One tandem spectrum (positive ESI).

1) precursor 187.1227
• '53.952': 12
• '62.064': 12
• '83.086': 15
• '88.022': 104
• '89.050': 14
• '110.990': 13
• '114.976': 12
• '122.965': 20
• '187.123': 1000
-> Composition C12H15N2+; not identified further. A better scan would help confirm this. Observed at 6.9 min.

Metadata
Acquired on: Q Exactive
Study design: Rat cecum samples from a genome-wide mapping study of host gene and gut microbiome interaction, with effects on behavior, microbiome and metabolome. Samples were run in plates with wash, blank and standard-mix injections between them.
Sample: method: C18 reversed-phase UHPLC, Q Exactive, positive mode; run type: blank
Data set: SEED - Rat Cecum
Accession: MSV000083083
